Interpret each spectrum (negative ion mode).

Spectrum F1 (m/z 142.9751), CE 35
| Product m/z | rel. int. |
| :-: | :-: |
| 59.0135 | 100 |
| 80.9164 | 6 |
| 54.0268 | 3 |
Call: Ion formula probably C2H4ClO5-. Another ion of the same compound would help confirm this. Estimated probability 0.88. The spectrum may be mixed. Eluted at 18.0 min.

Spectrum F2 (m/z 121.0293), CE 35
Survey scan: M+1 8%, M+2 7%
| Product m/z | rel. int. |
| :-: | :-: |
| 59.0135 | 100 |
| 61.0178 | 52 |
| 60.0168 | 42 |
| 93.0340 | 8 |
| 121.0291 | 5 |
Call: Ion C7H5O2-, likely [M-H]- of C7H6O2; structure open. Eluted at 18.0 min.

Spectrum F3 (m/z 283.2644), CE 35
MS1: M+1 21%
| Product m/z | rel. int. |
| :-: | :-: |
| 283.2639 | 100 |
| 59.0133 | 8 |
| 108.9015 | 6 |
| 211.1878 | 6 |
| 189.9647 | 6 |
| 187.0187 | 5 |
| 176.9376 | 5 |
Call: Ion formula C18H35O2-; adduct and structure open. Eluted at 18.0 min.

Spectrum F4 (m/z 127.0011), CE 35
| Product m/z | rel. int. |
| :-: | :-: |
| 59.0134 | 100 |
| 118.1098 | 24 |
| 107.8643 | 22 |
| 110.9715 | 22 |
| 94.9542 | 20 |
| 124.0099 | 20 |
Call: Ion formula C3H4NaO4-; adduct and structure open. Another ion of the same compound would help confirm this. Much of the strong signal is not assigned to this ion. Eluted at 18.1 min.

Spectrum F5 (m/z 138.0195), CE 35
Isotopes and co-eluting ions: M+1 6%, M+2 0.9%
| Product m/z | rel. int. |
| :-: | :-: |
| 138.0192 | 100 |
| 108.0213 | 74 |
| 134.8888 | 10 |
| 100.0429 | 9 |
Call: Ion C6H4NO3-, likely [M-H]- of C6H5NO3; structure open. Eluted at 18.1 min.

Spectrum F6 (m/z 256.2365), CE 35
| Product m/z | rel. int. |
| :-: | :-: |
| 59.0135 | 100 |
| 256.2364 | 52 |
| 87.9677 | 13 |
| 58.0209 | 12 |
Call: Ion formula C16H31O2-; adduct and structure open. The selected precursor is its M+1 isotope peak. Estimated probability 0.97. Eluted at 18.1 min.

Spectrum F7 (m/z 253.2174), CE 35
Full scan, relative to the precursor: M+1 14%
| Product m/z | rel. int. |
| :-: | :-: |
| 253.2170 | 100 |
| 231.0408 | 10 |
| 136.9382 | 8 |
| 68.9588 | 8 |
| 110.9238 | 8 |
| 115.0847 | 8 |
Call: Ion formula probably C16H29O2-. Eluted at 18.0 min.

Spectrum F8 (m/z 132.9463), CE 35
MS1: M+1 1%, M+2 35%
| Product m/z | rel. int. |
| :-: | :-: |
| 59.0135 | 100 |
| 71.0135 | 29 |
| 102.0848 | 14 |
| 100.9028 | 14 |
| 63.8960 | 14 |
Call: Ion formula probably CH3Cl2O3-. Another ion of the same compound would help confirm this. Much of the strong signal is not assigned to this ion. Eluted at 18.1 min.

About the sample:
Sample origin: Vibrio cholerae
Mass spectrometer: Thermo Fusion Orbitrap
Material: bacterial cells
Strain: N16961 background
Method: hilic neg
This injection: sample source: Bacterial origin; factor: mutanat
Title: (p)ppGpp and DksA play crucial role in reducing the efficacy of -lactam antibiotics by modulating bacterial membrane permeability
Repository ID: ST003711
